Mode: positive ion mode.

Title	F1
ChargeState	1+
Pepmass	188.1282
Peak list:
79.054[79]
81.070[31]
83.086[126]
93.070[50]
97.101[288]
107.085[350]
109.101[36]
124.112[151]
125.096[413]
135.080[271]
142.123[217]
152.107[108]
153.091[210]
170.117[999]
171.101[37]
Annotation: [M+H]+ of C9H17NO3; best candidate, uncertain: 9-amino-9-oxononanoic acid, NC(=O)CCCCCCCC(=O)O. Class: Fatty Acyls. Observed at 246 s.
Structure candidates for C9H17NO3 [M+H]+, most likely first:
  53% 9-amino-9-oxononanoic acid, NC(=O)CCCCCCCC(=O)O
  7% 8-amino-7-oxononanoic acid, CC(N)C(=O)CCCCCC(=O)O
  5% 8-amino-2-methyl-8-oxooctanoic acid, CC(CCCCCC(N)=O)C(=O)O
  35% not listed
Fragment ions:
  79.054: C6H7+
  83.086: C6H11+
  93.070: C7H9+ (C2H9NO3 lost)
  97.101: C7H13+ (C2H5NO3 lost)
  107.085: C8H11+ (CH7NO3 lost)
  124.112: C8H14N+ (CH2O2 + H2O lost)
  125.096: C8H13O+ (CH5NO2 lost)
  142.123: C8H16NO+ (CH2O2 lost)
  152.107: C9H14NO+ (2 H2O lost)
  153.091: C9H13O2+ (H2O + NH3 lost)
  170.117: C9H16NO2+ (H2O lost)

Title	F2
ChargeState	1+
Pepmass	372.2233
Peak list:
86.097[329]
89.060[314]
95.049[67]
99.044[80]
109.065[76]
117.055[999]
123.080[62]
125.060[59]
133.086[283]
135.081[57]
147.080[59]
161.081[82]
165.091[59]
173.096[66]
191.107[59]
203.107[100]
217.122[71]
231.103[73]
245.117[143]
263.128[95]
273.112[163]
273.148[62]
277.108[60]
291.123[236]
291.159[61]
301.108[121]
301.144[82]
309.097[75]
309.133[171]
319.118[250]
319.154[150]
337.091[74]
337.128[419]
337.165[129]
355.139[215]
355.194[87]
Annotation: Fragments with one fitting formula: 165.091 C10H13O2+, 161.081 C7H13O4+, 125.060 C7H9O2+, 117.055 C5H9O3+, 109.065 C7H9O+, 99.044 C5H7O2+, 95.049 C6H7O+, 89.060 C4H9O2+, 86.097 C5H12N+. Possible markers: 89.060 (polyethylene glycol unit), 86.097 (leucine or isoleucine immonium). Formula: undetermined. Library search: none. Observed at 248 s.

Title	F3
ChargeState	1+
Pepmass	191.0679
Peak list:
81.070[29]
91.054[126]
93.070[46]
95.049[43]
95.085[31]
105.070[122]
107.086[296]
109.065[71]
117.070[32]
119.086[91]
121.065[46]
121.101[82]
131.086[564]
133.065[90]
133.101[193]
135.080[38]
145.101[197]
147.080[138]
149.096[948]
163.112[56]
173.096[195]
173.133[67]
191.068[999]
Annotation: Tentative composition C9H12NaO3+. This ion alone may not settle the call. Some main peaks are unassigned, so the spectrum may be mixed. Observed at 249 s.

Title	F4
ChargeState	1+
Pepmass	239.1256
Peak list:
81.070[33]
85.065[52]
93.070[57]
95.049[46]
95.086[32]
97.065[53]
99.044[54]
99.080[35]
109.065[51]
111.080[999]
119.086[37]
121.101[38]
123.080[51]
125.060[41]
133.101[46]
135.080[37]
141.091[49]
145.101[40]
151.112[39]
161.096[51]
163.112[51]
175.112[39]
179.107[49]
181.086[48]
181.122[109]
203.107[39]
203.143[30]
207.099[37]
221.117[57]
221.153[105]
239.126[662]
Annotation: Likely formula C11H20O4 ([M+Na]+, ion C11H20NaO4+). This ion alone may not settle the call. Observed at 252 s.
Fragment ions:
  85.065: C5H9O+
  93.070: C7H9+
  95.049: C6H7O+
  97.065: C6H9O+
  99.044: C5H7O2+
  109.065: C7H9O+
  111.080: C7H11O+
  125.060: C7H9O2+
  141.091: C8H13O2+ (C3H7NaO2 lost)
  161.096: C11H13O+ (H7NaO3 lost)
  163.112: C11H15O+ (H5NaO3 lost)
  179.107: C11H15O2+ (H5NaO2 lost)
  181.122: C11H17O2+ (H3NaO2 lost)
  239.126: precursor

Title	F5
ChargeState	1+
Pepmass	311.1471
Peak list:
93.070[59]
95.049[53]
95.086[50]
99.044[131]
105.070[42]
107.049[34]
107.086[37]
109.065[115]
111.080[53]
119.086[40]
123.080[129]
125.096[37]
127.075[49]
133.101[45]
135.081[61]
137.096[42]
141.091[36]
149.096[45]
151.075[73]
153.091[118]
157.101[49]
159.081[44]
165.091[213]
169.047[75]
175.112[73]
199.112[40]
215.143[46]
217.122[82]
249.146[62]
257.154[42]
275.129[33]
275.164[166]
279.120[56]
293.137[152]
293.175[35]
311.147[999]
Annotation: Likely formula C14H24O6 ([M+Na]+, ion C14H24NaO6+). This scan alone may not settle the call. Observed at 255 s.
Structure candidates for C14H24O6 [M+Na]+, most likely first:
  22% 3,10-dihydroxy-4,9-dimethyldodec-6-enedioic acid, CC(CC=CCC(C)C(O)CC(=O)O)C(O)CC(=O)O
  78% not listed
Fragment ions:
  93.070: C7H9+
  95.049: C6H7O+
  95.086: C7H11+
  99.044: C5H7O2+
  105.070: C8H9+
  107.049: C7H7O+
  107.086: C8H11+
  109.065: C7H9O+
  111.080: C7H11O+
  119.086: C9H11+
  125.096: C8H13O+
  127.075: C7H11O2+
  137.096: C9H13O+
  141.091: C8H13O2+
  149.096: C10H13O+
  151.075: C9H11O2+
  153.091: C9H13O2+
  157.101: C12H13+
  159.081: C11H11O+
  165.091: C10H13O2+
  169.047: C6H10NaO4+
  175.112: C12H15O+
  217.122: C14H17O2+ (H7NaO4 lost)
  249.146: C13H22NaO3+ (CH2O3 lost)
  279.120: C13H20NaO5+ (CH4O lost)
  293.137: C14H22NaO5+ (H2O lost)
  311.147: precursor

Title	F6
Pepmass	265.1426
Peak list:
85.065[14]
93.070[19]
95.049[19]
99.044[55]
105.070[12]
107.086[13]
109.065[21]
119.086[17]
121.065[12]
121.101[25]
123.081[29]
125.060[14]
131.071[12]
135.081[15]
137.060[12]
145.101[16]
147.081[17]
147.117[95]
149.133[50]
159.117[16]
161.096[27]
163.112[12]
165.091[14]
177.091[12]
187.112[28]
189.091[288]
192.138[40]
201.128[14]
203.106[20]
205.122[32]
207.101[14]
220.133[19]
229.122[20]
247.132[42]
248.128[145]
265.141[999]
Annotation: Neutral losses: H2O to 247.132, C2H4O2 to 205.122. Fragments with one fitting formula: 159.117 C12H15+, 149.133 C11H17+, 147.117 C11H15+, 145.101 C11H13+, 125.060 C7H9O2+, 119.086 C9H11+, 109.065 C7H9O+, 99.044 C5H7O2+, 95.049 C6H7O+, 93.070 C7H9+. Formula: undetermined. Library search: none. Observed at 257 s.

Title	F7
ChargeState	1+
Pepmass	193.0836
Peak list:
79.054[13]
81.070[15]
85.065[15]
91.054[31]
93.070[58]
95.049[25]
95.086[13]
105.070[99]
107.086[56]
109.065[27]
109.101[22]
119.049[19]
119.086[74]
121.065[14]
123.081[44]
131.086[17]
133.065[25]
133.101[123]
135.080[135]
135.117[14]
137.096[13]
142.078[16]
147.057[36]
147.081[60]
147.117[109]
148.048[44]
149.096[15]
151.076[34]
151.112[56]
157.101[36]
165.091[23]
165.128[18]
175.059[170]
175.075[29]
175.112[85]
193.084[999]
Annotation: Tentative composition C9H14NaO3+. This scan alone may not settle the call. Observed at 259 s.

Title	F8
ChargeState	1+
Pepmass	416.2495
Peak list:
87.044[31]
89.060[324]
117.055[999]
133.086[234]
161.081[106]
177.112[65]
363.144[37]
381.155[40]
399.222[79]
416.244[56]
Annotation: Tentatively COC(=O)COCCOCCOCCOCCOCCOCCOCCO or a related isomer (C17H34O10, [M+NH4]+). Class: Carboxylic acids and derivatives. Observed at 263 s.
Structure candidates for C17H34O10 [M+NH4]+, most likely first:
  38% COC(=O)COCCOCCOCCOCCOCCOCCOCCO
  62% not listed
Fragment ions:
  89.060: C4H9O2+
  117.055: C5H9O3+
  161.081: C7H13O4+
  177.112: C8H17O4+
  399.222: C17H35O10+ (NH3 lost)

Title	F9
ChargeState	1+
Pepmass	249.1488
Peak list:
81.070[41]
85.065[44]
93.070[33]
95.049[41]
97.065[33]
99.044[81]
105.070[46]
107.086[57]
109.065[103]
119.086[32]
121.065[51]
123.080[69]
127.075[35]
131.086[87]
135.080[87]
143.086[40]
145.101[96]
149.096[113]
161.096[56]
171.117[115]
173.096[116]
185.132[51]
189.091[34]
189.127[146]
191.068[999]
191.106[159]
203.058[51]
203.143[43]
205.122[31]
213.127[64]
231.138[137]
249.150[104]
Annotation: Composition C15H21O3+; not identified further. Observed at 263 s.

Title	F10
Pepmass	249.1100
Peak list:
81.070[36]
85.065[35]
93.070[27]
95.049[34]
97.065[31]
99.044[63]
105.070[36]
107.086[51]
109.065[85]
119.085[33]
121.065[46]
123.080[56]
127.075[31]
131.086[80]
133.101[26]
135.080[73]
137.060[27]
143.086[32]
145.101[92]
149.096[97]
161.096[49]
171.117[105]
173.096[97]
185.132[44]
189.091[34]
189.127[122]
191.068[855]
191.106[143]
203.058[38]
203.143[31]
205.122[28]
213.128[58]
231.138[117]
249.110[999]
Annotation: Tentative composition C12H18NaO4+. This ion alone may not settle the call. Observed at 263 s.
Fragment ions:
  81.070: C6H9+
  85.065: C5H9O+
  99.044: C5H7O2+
  105.070: C8H9+
  107.086: C8H11+
  109.065: C7H9O+
  121.065: C8H9O+
  131.086: C10H11+
  145.101: C11H13+
  149.096: C10H13O+
  161.096: C11H13O+ (CH5NaO3 lost)
  173.096: C12H13O+ (H5NaO3 lost)
  191.068: C9H12NaO3+ (C3H6O lost)
  191.106: C12H15O2+ (H3NaO2 lost)
  249.110: precursor

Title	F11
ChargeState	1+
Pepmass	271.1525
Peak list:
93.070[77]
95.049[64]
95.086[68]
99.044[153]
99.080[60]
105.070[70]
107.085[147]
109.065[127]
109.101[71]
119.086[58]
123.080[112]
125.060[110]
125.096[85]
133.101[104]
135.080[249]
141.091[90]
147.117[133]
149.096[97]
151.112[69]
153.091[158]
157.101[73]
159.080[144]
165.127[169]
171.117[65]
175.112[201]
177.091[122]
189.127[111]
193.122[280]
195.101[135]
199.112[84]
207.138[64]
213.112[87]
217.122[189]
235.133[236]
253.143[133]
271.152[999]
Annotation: Fragments with one fitting formula: 171.117 C13H15+, 165.127 C11H17O+, 157.101 C12H13+, 151.112 C10H15O+, 149.096 C10H13O+, 147.117 C11H15+, 141.091 C8H13O2+, 125.096 C8H13O+, 125.060 C7H9O2+, 119.086 C9H11+, 109.101 C8H13+, 109.065 C7H9O+, 107.085 C8H11+, 105.070 C8H9+, 99.080 C6H11O+, 99.044 C5H7O2+, 95.086 C7H11+, 95.049 C6H7O+, 93.070 C7H9+. Formula: undetermined. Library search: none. Observed at 267 s.

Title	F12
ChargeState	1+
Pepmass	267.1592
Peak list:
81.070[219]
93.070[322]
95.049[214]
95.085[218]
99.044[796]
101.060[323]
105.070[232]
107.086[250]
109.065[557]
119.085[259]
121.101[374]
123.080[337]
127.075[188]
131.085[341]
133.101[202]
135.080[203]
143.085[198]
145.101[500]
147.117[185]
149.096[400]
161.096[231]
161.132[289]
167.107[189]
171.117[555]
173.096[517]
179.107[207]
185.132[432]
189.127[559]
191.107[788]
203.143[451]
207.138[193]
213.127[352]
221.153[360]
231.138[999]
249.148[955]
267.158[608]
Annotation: Composition C15H23O4+; not identified further. This scan alone may not settle the call. Observed at 268 s.
Fragment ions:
  81.070: C6H9+
  93.070: C7H9+
  95.049: C6H7O+
  95.085: C7H11+
  99.044: C5H7O2+
  101.060: C5H9O2+
  105.070: C8H9+
  107.086: C8H11+
  109.065: C7H9O+
  119.085: C9H11+
  127.075: C7H11O2+
  131.085: C10H11+
  143.085: C11H11+
  145.101: C11H13+
  147.117: C11H15+
  149.096: C10H13O+
  161.096: C11H13O+
  161.132: C12H17+
  167.107: C10H15O2+
  171.117: C13H15+ (C2H8O4 lost)
  173.096: C12H13O+ (C3H10O3 lost)
  179.107: C11H15O2+ (C4H8O2 lost)
  185.132: C14H17+ (CH6O4 lost)
  189.127: C13H17O+ (C2H6O3 lost)
  191.107: C12H15O2+ (C3H8O2 lost)
  203.143: C14H19O+ (CH2O2 + H2O lost)
  207.138: C13H19O2+ (C2H4O2 lost)
  213.127: C15H17O+ (3 H2O lost)
  221.153: C14H21O2+ (CH2O2 lost)
  231.138: C15H19O2+ (2 H2O lost)
  249.148: C15H21O3+ (H2O lost)
  267.158: precursor

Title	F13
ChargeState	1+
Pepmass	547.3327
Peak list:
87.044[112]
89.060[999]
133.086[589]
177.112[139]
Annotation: [M+H]+ of C24H50O13, probably dodecaethylene glycol, OCCOCCOCCOCCOCCOCCOCCOCCOCCOCCOCCOCCO. Class: Organooxygen compounds. Observed at 269 s.
Structure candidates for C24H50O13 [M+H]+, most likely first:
  83% dodecaethylene glycol, OCCOCCOCCOCCOCCOCCOCCOCCOCCOCCOCCOCCO
  17% not listed
Fragment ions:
  87.044: C4H7O2+
  89.060: C4H9O2+ from *CCOCCO
  177.112: C8H17O4+ from *CCOCCOCCOCCO

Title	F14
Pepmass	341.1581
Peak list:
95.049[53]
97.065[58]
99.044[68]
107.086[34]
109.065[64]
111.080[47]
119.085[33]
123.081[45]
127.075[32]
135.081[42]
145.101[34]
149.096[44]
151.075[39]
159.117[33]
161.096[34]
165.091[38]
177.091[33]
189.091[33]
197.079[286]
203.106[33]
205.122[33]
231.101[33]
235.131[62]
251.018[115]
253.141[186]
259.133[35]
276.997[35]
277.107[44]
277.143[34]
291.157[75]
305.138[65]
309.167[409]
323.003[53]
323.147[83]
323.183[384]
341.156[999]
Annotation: Tentative composition C15H26NaO7+. This scan alone may not settle the call. Observed at 272 s.

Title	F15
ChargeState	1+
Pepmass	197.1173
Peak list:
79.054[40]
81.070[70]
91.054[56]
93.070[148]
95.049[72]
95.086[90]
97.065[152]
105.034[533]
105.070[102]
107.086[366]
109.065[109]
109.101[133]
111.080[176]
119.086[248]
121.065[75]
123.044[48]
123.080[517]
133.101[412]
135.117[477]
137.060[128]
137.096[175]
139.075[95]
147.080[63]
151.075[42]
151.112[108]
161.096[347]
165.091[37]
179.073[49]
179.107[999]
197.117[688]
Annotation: [M+H]+ of C11H16O3; best candidate, uncertain: Loliolide, CC1(C)CC(O)CC2(C)OC(=O)C=C12. Observed at 275 s.
Structure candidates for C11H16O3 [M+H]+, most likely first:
  63% Loliolide, CC1(C)CC(O)CC2(C)OC(=O)C=C12
  37% not listed
Fragment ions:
  79.054: C6H7+
  81.070: C6H9+
  91.054: C7H7+
  93.070: C7H9+
  95.049: C6H7O+
  95.086: C7H11+
  97.065: C6H9O+
  105.034: C7H5O+ (C4H12O2 lost)
  105.070: C8H9+ (C3H8O3 lost)
  107.086: C8H11+ (C3H6O3 lost)
  109.065: C7H9O+ (C4H8O2 lost)
  109.101: C8H13+ (C3H4O3 lost)
  111.080: C7H11O+ (C4H6O2 lost)
  119.086: C9H11+ (C2H6O3 lost)
  121.065: C8H9O+ (C3H8O2 lost)
  123.044: C7H7O2+ (C4H10O lost)
  135.117: C10H15+ (CH2O3 lost)
  137.060: C8H9O2+ (C3H8O lost)
  137.096: C9H13O+ (C2H4O2 lost)
  139.075: C8H11O2+ (C3H6O lost)
  147.080: C10H11O+ (CH6O2 lost)
  151.075: C9H11O2+ (C2H6O lost)
  151.112: C10H15O+ (CH2O2 lost)
  161.096: C11H13O+ (2 H2O lost)
  179.107: C11H15O2+ (H2O lost)
  197.117: precursor

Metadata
Source given for the study: environmental samples
Instrument: Q Exactive
Preparation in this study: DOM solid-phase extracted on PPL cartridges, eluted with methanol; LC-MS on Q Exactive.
Extract: PPL solid-phase extraction, methanol
Setting: water depth 900 m
Material: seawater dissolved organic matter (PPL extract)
Dataset: DOM - Patagonia Fjord
